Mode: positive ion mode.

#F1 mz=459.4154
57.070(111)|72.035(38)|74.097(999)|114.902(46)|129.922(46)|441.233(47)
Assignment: Ion formula probably C26H55N2O4+. (p = 0.58). Elutes at 6.3 min.
Peak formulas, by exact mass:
57.070 = C4H9+
74.097 = C4H12N+

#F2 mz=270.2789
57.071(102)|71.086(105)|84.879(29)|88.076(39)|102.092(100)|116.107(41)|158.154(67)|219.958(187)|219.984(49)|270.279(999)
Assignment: C17H36NO+; most likely C17H35NO as [M+H]+. No structure assigned. (p = 0.88). Elutes at 6.2 min.
Peak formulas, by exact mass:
57.071 = C4H9+
71.086 = C5H11+
88.076 = C4H10NO+
102.092 = C5H12NO+
116.107 = C6H14NO+
158.154 = C9H20NO+
270.279 = C17H36NO+ (precursor)
Possible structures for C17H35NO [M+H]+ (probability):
4-tridecylmorpholine, CCCCCCCCCCCCCN1CCOCC1: 0.22
other: 0.78

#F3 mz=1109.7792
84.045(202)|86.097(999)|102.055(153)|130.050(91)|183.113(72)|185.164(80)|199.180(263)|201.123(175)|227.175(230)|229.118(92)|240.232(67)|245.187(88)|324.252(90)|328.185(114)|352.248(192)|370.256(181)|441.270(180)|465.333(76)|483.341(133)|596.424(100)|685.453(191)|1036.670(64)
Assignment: C57H105N8O13+; most likely C57H101N7O13 as [M+NH4]+. No structure assigned. (p = 0.88). Elutes at 6.3 min.
Peak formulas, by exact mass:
84.045 = C4H6NO+
86.097 = C5H12N+
102.055 = C4H8NO2+
130.050 = C5H8NO3+
183.113 = C9H15N2O2+
199.180 = C11H23N2O+
227.175 = C12H23N2O2+
229.118 = C10H17N2O4+
240.232 = C15H30NO+
245.187 = C12H25N2O3+
324.252 = C15H30N7O+
352.248 = C20H34NO4+
483.341 = C22H43N8O4+

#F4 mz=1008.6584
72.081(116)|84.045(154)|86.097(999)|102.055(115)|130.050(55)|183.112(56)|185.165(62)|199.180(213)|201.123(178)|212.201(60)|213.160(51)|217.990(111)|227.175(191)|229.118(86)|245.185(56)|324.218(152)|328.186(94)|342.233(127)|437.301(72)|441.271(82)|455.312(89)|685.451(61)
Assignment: C51H90N7O13+; most likely C51H89N7O13 as [M+H]+. No structure assigned. Class: Peptidomimetics. (p = 0.99). Elutes at 6.1 min.
Peak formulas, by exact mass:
72.081 = C4H10N+
84.045 = C4H6NO+
86.097 = C5H12N+
102.055 = C4H8NO2+
130.050 = C5H8NO3+
185.165 = C10H21N2O+
199.180 = C11H23N2O+
201.123 = C9H17N2O3+
212.201 = C13H26NO+
213.160 = C11H21N2O2+
227.175 = C12H23N2O2+
324.218 = C18H30NO4+
437.301 = C24H41N2O5+
455.312 = C24H43N2O6+
Possible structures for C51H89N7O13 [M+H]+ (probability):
Surfactin A, CC(C)CCCCCCCC1CC(=O)NC(CCC(=O)O)C(=O)NC(CC(C)C)C(=O)NC(CC(C)C)C(=O)NC(C(C)C)C(=O)NC(CC(=O)O)C(=O)NC(CC(C)C)C(=O)NC(CC(C)C)C(=O)O1: 0.30
CCC(C)CCCCCCC1CC(=O)NC(CCC(=O)O)C(=O)NC(CC(C)C)C(=O)NC(CC(C)C)C(=O)NC(C(C)C)C(=O)NC(CC(=O)O)C(=O)NC(CC(C)C)C(=O)NC(C(C)CC)C(=O)O1: 0.16
CCC(C)CCCCCCC1CC(=O)NC(CCC(=O)O)C(=O)NC(CC(C)C)C(=O)NC(CC(C)C)C(=O)NC(C(C)C)C(=O)NC(CC(=O)O)C(=O)NC(CC(C)C)C(=O)NC(CC(C)C)C(=O)O1: 0.16
CCC(C)C1NC(=O)C(CC(C)C)NC(=O)C(CC(=O)O)NC(=O)C(C(C)C)NC(=O)C(CC(C)C)NC(=O)C(CC(C)C)NC(=O)C(CCC(=O)O)NC(=O)CC(CCCCCCCC(C)C)OC1=O: 0.13
other: 0.25

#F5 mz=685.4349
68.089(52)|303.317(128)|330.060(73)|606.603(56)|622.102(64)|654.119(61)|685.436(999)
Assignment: The ion is C42H63NaO4P+. Another ion of the same compound would help confirm this. Elutes at 6.6 min.

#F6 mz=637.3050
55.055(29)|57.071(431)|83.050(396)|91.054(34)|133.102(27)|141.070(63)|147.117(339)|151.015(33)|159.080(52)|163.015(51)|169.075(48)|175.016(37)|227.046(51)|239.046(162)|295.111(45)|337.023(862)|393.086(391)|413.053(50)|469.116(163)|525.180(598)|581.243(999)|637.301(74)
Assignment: Ion formula probably C33H51O8P2+. (p = 0.66). Elutes at 6.2 min.
Peak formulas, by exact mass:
57.071 = C4H9+
83.050 = C5H7O+
141.070 = C11H9+
147.117 = C11H15+
159.080 = C11H11O+
163.015 = C5H8O4P+
227.046 = C10H12O4P+
239.046 = C11H12O4P+
295.111 = C15H20O4P+
337.023 = C11H15O8P2+
393.086 = C15H23O8P2+
525.180 = C25H35O8P2+
581.243 = C29H43O8P2+ loss of C4H8
637.301 = C33H51O8P2+ (precursor)
Possible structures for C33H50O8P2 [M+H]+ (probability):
CC(C)(C)c1ccc(OP2(=O)OCC3(CO2)COP(=O)(Oc2ccc(C(C)(C)C)cc2C(C)(C)C)OC3)c(C(C)(C)C)c1: 0.49
other: 0.51

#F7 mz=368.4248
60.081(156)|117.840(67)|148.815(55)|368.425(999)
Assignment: Ion formula probably C25H54N+. (p = 0.88). Elutes at 6.3 min.
Peak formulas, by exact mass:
60.081 = C3H10N+
368.425 = C25H54N+ (precursor)
Possible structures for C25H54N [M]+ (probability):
docosyl(trimethyl)azanium, CCCCCCCCCCCCCCCCCCCCCC[N+](C)(C)C: 0.27
docosan-3-yl(trimethyl)azanium, CCCCCCCCCCCCCCCCCCCC(CC)[N+](C)(C)C: 0.05
docosan-4-yl(trimethyl)azanium, CCCCCCCCCCCCCCCCCCC(CCC)[N+](C)(C)C: 0.04
docosan-6-yl(trimethyl)azanium, CCCCCCCCCCCCCCCCC(CCCCC)[N+](C)(C)C: 0.04
docosan-5-yl(trimethyl)azanium, CCCCCCCCCCCCCCCCCC(CCCC)[N+](C)(C)C: 0.04
other: 0.56

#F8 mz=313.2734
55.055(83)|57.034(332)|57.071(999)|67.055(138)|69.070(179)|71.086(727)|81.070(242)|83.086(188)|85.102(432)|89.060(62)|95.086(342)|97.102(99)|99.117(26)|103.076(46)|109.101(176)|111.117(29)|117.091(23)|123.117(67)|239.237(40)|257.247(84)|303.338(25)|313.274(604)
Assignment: Probably MG 16:0, C19H38O4, as [M+H-H2O]+. (p = 0.84). Elutes at 6.1 min.
Peak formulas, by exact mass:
55.055 = C4H7+
57.034 = C3H5O+
57.071 = C4H9+
67.055 = C5H7+
69.070 = C5H9+
71.086 = C5H11+
81.070 = C6H9+
83.086 = C6H11+
85.102 = C6H13+
95.086 = C7H11+
97.102 = C7H13+
103.076 = C5H11O2+
109.101 = C8H13+
123.117 = C9H15+
239.237 = C16H31O+ loss of C3H6O2
257.247 = C16H33O2+ loss of C3H4O
313.274 = C19H37O3+ (precursor)

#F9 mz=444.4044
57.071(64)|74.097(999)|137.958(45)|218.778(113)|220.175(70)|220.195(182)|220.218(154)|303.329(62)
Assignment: The ion is C26H54NO4+. This scan alone may not settle the call. (p = 0.93). Elutes at 6.5 min.
Peak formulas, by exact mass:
57.071 = C4H9+
74.097 = C4H12N+
Possible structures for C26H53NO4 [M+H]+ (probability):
(1-hydroxy-3-octadecoxypropan-2-yl) N-butylcarbamate, CCCCCCCCCCCCCCCCCCOCC(CO)OC(=O)NCCCC: 0.18
other: 0.82

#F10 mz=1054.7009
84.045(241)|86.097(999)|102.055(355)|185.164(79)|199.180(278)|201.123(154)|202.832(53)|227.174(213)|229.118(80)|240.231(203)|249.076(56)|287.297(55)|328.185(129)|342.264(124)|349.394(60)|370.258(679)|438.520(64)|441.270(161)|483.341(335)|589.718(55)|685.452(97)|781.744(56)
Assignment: [M+H]+ of C53H95N7O14; a weak lead is CCC(C)CCCCCCCCC(O)CC(=O)NC(CCC(=O)O)C(=O)NC(CC(C)C)C(=O)NC(CC(C)C)C(=O)NC(C(=O)NC(CC(=O)O)C(=O)NC(CC(C)C)C(=O)NC(CC(C)C)C(=O)O)C(C)C or something close to it. Class: Carboxylic acids and derivatives. (p = 0.52). Elutes at 6.1 min.
Peak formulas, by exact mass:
84.045 = C4H6NO+
86.097 = C5H12N+
102.055 = C4H8NO2+
199.180 = C11H23N2O+
201.123 = C9H17N2O3+
229.118 = C10H17N2O4+
249.076 = C13H13O5+
342.264 = C19H36NO4+
370.258 = C18H34N4O4+•
441.270 = C20H41O10+
Possible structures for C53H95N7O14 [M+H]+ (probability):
CCC(C)CCCCCCCCC(O)CC(=O)NC(CCC(=O)O)C(=O)NC(CC(C)C)C(=O)NC(CC(C)C)C(=O)NC(C(=O)NC(CC(=O)O)C(=O)NC(CC(C)C)C(=O)NC(CC(C)C)C(=O)O)C(C)C: 0.19
CC(C)CCCCCCCCCC(O)CC(=O)NC(CCC(=O)O)C(=O)NC(CC(C)C)C(=O)NC(CC(C)C)C(=O)NC(C(=O)NC(CC(=O)O)C(=O)NC(CC(C)C)C(=O)NC(CC(C)C)C(=O)O)C(C)C: 0.12
Gageostatin B, CCC(C)CC(C)CCCCCC(O)CC(=O)NC(CCC(=O)O)C(=O)NC(CC(C)C)C(=O)NC(CC(C)C)C(=O)NC(C(=O)NC(CC(=O)O)C(=O)NC(CC(C)C)C(=O)NC(CC(C)C)C(=O)O)C(C)C: 0.05
other: 0.64

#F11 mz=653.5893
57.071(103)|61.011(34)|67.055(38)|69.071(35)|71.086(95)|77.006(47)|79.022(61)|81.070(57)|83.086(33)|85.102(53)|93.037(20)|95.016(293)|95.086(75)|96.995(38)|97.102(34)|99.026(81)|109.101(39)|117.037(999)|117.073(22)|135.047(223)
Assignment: Small ions: 95.086 C7H11+, 85.102 C6H13+, 81.070 C6H9+. Formula candidates: C41H81O3S+ (score 0.25, explains 82%). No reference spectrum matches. Elutes at 6.3 min.

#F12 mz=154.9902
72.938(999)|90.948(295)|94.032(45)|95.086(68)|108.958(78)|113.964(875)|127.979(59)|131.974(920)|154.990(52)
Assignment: Likely inorganic or metal-containing ion. (p = 0.80). Elutes at 6.1 min.

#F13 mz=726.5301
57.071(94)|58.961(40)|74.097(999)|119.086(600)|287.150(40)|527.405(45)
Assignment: Small ions: 119.086 C9H11+, 74.097 C4H12N+. Formula: undetermined. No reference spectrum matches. Elutes at 6.8 min.

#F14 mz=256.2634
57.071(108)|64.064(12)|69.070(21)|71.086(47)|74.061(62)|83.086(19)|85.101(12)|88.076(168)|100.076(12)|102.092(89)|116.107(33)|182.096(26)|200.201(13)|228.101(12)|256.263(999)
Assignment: Likely Palmitamide, CCCCCCCCCCCCCCCC(N)=O or a close isomer (C16H33NO, [M+H]+). Class: Fatty Acyls. (p = 0.87). Elutes at 6.1 min.
Peak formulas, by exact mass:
57.071 = C4H9+
69.070 = C5H9+
71.086 = C5H11+
74.061 = C3H8NO+
83.086 = C6H11+
85.101 = C6H13+
88.076 = C4H10NO+
100.076 = C5H10NO+
102.092 = C5H12NO+
116.107 = C6H14NO+
200.201 = C12H26NO+ loss of C4H8
256.263 = C16H34NO+ (precursor)
Possible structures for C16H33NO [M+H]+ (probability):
Palmitamide, CCCCCCCCCCCCCCCC(N)=O: 0.87
other: 0.13

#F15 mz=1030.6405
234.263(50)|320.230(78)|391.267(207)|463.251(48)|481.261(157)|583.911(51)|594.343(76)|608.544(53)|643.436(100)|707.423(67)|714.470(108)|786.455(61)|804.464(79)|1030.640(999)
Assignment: C51H89N7NaO13+; most likely C51H89N7O13 as [M+Na]+. No structure assigned. (p = 0.94). Elutes at 6.1 min.
Peak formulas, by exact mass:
320.230 = C13H30N5O4+
391.267 = C16H35N6O5+
786.455 = C42H64N3O11+
1030.640 = C51H89N7NaO13+ (precursor)
Possible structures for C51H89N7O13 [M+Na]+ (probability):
Surfactin A, CC(C)CCCCCCCC1CC(=O)NC(CCC(=O)O)C(=O)NC(CC(C)C)C(=O)NC(CC(C)C)C(=O)NC(C(C)C)C(=O)NC(CC(=O)O)C(=O)NC(CC(C)C)C(=O)NC(CC(C)C)C(=O)O1: 0.19
CCC(C)C1NC(=O)C(CC(C)C)NC(=O)C(CC(=O)O)NC(=O)C(C(C)C)NC(=O)C(CC(C)C)NC(=O)C(CC(C)C)NC(=O)C(CCC(=O)O)NC(=O)CC(CCCCCCCC(C)C)OC1=O: 0.09
CCC(C)CCCCCCC1CC(=O)NC(CCC(=O)O)C(=O)NC(CC(C)C)C(=O)NC(CC(C)C)C(=O)NC(C(C)C)C(=O)NC(CC(=O)O)C(=O)NC(CC(C)C)C(=O)NC(CC(C)C)C(=O)O1: 0.09
CCC(C)CCCCCCC1CC(=O)NC(CCC(=O)O)C(=O)NC(CC(C)C)C(=O)NC(CC(C)C)C(=O)NC(C(C)C)C(=O)NC(CC(=O)O)C(=O)NC(CC(C)C)C(=O)NC(C(C)CC)C(=O)O1: 0.07
Gageostatin C, CCC(C)CC(C)CCCC=CC(=O)NC(CCC(=O)O)C(=O)NC(CC(C)C)C(=O)NC(CC(C)C)C(=O)NC(C(=O)NC(CC(=O)O)C(=O)NC(CC(C)C)C(=O)NC(CC(C)C)C(=O)O)C(C)C: 0.04
other: 0.52

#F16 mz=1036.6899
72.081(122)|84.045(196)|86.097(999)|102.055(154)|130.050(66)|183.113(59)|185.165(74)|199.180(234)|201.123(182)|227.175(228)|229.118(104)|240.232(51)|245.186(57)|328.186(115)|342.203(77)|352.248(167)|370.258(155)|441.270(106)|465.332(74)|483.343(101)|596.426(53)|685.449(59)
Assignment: C53H94N7O13+; most likely C53H93N7O13 as [M+H]+. No structure assigned. (p = 1.00). Elutes at 6.2 min.
Peak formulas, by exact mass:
72.081 = C4H10N+
84.045 = C4H6NO+
86.097 = C5H12N+
102.055 = C4H8NO2+
130.050 = C5H8NO3+
183.113 = C9H15N2O2+
185.165 = C10H21N2O+
199.180 = C11H23N2O+
201.123 = C9H17N2O3+
227.175 = C12H23N2O2+
229.118 = C10H17N2O4+
240.232 = C15H30NO+
245.186 = C12H25N2O3+
342.203 = C16H28N3O5+
370.258 = C18H34N4O4+•
Possible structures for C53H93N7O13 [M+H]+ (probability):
Surfactin C, CC(C)CCCCCCCCCC1CC(O)=NC(CCC(=O)O)C(O)=NC(CC(C)C)C(O)=NC(CC(C)C)C(O)=NC(C(C)C)C(O)=NC(CC(=O)O)C(O)=NC(CC(C)C)C(O)=NC(CC(C)C)C(=O)O1: 0.30
CCCCCCCCCCCCC1CC(=O)NC(CCC(=O)O)C(=O)NC(CC(C)C)C(=O)NC(CC(C)C)C(=O)NC(C(C)C)C(=O)NC(CC(=O)O)C(=O)NC(CC(C)C)C(=O)NC(CC(C)C)C(=O)O1: 0.15
CC(C)CCCCCCCCCCC1OC(=O)C(CC(C)C)NC(=O)C(CC(C)C)NC(=O)C(CC(=O)O)NC(=O)C(C(C)C)NC(=O)C(CC(C)C)NC(=O)C(CC(C)C)NC(=O)C(CCC(=O)O)NC1=O: 0.07
CCC(C)CCCCCCCCC1CC(O)=NC(CCC(=O)O)C(O)=NC(CC(C)C)C(O)=NC(CC(C)C)C(O)=NC(C(C)C)C(O)=NC(CC(=O)O)C(O)=NC(CC(C)C)C(O)=NC(CC(C)C)C(=O)O1: 0.06
CCC(C)CCCCCCCCC1CC(=O)NC(CCC(=O)O)C(=O)NC(CC(C)C)C(=O)NC(CC(C)C)C(=O)NC(C(C)C)C(=O)NC(CC(=O)O)C(=O)NC(CC(C)C)C(=O)NC(C(C)CC)C(=O)O1: 0.05
other: 0.37

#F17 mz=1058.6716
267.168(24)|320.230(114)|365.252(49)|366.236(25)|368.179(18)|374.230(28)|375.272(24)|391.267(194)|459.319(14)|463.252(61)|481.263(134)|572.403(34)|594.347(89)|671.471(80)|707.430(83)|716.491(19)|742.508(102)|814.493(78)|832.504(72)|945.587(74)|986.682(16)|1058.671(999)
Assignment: C53H93N7NaO13+; most likely C53H93N7O13 as [M+Na]+. No structure assigned. Class: Peptidomimetics. (p = 0.99). Elutes at 6.2 min.
Peak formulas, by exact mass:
375.272 = C16H35N6O4+
391.267 = C16H35N6O5+
945.587 = C47H82N6NaO12+
1058.671 = C53H93N7NaO13+ (precursor)
Possible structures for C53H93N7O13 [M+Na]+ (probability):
Surfactin C, CC(C)CCCCCCCCCC1CC(O)=NC(CCC(=O)O)C(O)=NC(CC(C)C)C(O)=NC(CC(C)C)C(O)=NC(C(C)C)C(O)=NC(CC(=O)O)C(O)=NC(CC(C)C)C(O)=NC(CC(C)C)C(=O)O1: 0.30
CC(C)CCCCCCCCCCC1OC(=O)C(CC(C)C)NC(=O)C(CC(C)C)NC(=O)C(CC(=O)O)NC(=O)C(C(C)C)NC(=O)C(CC(C)C)NC(=O)C(CC(C)C)NC(=O)C(CCC(=O)O)NC1=O: 0.10
CCCCCCCCCCCCC1CC(=O)NC(CCC(=O)O)C(=O)NC(CC(C)C)C(=O)NC(CC(C)C)C(=O)NC(C(C)C)C(=O)NC(CC(=O)O)C(=O)NC(CC(C)C)C(=O)NC(CC(C)C)C(=O)O1: 0.10
CCC(C)CCCCCCCCC1CC(O)=NC(CCC(=O)O)C(O)=NC(CC(C)C)C(O)=NC(CC(C)C)C(O)=NC(C(C)C)C(O)=NC(CC(=O)O)C(O)=NC(CC(C)C)C(O)=NC(CC(C)C)C(=O)O1: 0.06
CCC(C)CCCCCCCCC1CC(=O)NC(CCC(=O)O)C(=O)NC(CC(C)C)C(=O)NC(CC(C)C)C(=O)NC(C(C)C)C(=O)NC(CC(=O)O)C(=O)NC(CC(C)C)C(=O)NC(C(C)CC)C(=O)O1: 0.06
other: 0.38

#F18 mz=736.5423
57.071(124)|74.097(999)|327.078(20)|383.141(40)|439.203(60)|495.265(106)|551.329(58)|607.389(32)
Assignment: Ion formula probably C51H71NNaO+. This scan alone may not settle the call. (p = 0.86). Elutes at 6.6 min.
Peak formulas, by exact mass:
57.071 = C4H9+
74.097 = C4H12N+
383.141 = C27H20NaO+
439.203 = C31H28NaO+
495.265 = C35H36NaO+
551.329 = C39H44NaO+

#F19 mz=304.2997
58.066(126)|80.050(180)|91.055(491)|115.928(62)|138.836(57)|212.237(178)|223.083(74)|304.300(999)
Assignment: [M]+ of C21H38N; a weak lead is Benzododecinium, CCCCCCCCCCCC[N+](C)(C)Cc1ccccc1 or something close to it. (p = 0.68). Elutes at 6.8 min.
Peak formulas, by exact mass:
58.066 = C3H8N+
80.050 = C5H6N+
91.055 = C7H7+
212.237 = C14H30N+ loss of C7H8
304.300 = C21H38N+ (precursor)
Possible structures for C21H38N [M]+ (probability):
Benzododecinium, CCCCCCCCCCCC[N+](C)(C)Cc1ccccc1: 0.68
Cetylpyridinium, CCCCCCCCCCCCCCCC[n+]1ccccc1: 0.06
other: 0.26

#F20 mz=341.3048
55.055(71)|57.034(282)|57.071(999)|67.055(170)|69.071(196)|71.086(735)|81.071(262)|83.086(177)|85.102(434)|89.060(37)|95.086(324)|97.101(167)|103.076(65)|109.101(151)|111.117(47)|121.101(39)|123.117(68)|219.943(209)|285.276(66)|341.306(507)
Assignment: Probably MG 18:0, C21H42O4, as [M+H-H2O]+. (p = 0.81). Elutes at 6.3 min.
Peak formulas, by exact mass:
55.055 = C4H7+
57.034 = C3H5O+
57.071 = C4H9+
67.055 = C5H7+
69.071 = C5H9+
71.086 = C5H11+
81.071 = C6H9+
83.086 = C6H11+
85.102 = C6H13+
95.086 = C7H11+
97.101 = C7H13+
103.076 = C5H11O2+
109.101 = C8H13+
111.117 = C8H15+
123.117 = C9H15+
341.306 = C21H41O3+ (precursor)

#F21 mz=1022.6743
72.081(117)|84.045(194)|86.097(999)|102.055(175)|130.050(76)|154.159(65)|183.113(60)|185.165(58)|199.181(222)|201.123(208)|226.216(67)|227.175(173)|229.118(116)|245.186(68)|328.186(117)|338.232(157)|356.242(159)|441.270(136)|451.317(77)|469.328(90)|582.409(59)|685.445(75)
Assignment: C52H92N7O13+; most likely C52H91N7O13 as [M+H]+. No structure assigned. (p = 0.99). Elutes at 6.2 min.
Peak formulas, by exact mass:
72.081 = C4H10N+
84.045 = C4H6NO+
86.097 = C5H12N+
102.055 = C4H8NO2+
130.050 = C5H8NO3+
154.159 = C10H20N+
183.113 = C9H15N2O2+
185.165 = C10H21N2O+
199.181 = C11H23N2O+
201.123 = C9H17N2O3+
226.216 = C14H28NO+
227.175 = C12H23N2O2+
229.118 = C10H17N2O4+
245.186 = C12H25N2O3+
338.232 = C19H32NO4+
356.242 = C15H30N7O3+
451.317 = C25H43N2O5+
582.409 = C26H56N5O9+
685.445 = C39H61N2O8+
Possible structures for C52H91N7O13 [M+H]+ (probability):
Surfactin B, CC(C)CCCCCCCCC1CC(=O)NC(CCC(=O)O)C(=O)NC(CC(C)C)C(=O)NC(CC(C)C)C(=O)NC(C(C)C)C(=O)NC(CC(=O)O)C(=O)NC(CC(C)C)C(=O)NC(CC(C)C)C(=O)O1: 0.30
CCC(C)CCCCCCCC1CC(=O)NC(CCC(=O)O)C(=O)NC(CC(C)C)C(=O)NC(CC(C)C)C(=O)NC(C(C)C)C(=O)NC(CC(=O)O)C(=O)NC(CC(C)C)C(=O)NC(CC(C)C)C(=O)O1: 0.17
CCC(C)C1NC(=O)C(CC(C)C)NC(=O)C(CC(=O)O)NC(=O)C(C(C)C)NC(=O)C(CC(C)C)NC(=O)C(CC(C)C)NC(=O)C(CCC(=O)O)NC(=O)CC(CCCCCCCCC(C)C)OC1=O: 0.16
Surfactin, CCCCCCCCCCCC1CC(=O)NC(CCC(=O)O)C(=O)NC(CC(C)C)C(=O)NC(CC(C)C)C(=O)NC(C(C)C)C(=O)NC(CC(=O)O)C(=O)NC(CC(C)C)C(=O)NC(CC(C)C)C(=O)O1: 0.09
other: 0.28

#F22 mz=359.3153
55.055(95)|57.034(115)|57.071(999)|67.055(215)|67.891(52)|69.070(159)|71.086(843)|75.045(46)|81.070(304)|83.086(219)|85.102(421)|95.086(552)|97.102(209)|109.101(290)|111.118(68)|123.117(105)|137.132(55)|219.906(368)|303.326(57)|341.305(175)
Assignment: Probably MG 18:0, C21H42O4, as [M+H]+. (p = 0.73). Elutes at 6.3 min.
Peak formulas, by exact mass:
55.055 = C4H7+
57.034 = C3H5O+
57.071 = C4H9+
67.055 = C5H7+
69.070 = C5H9+
71.086 = C5H11+
75.045 = C3H7O2+
81.070 = C6H9+
83.086 = C6H11+
85.102 = C6H13+
95.086 = C7H11+
97.102 = C7H13+
109.101 = C8H13+
111.118 = C8H15+
123.117 = C9H15+
137.132 = C10H17+
341.305 = C21H41O3+ loss of H2O

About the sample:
The study covers: Botrytis cinerea, Bacillus subtilis
Mass spectrometer: Q Exactive HF
Preparation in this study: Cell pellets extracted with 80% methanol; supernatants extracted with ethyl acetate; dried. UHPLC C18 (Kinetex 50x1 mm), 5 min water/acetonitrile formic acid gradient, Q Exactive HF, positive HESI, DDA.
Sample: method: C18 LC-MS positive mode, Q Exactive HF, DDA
Data set: Botrytis-Bacillus - Interaction
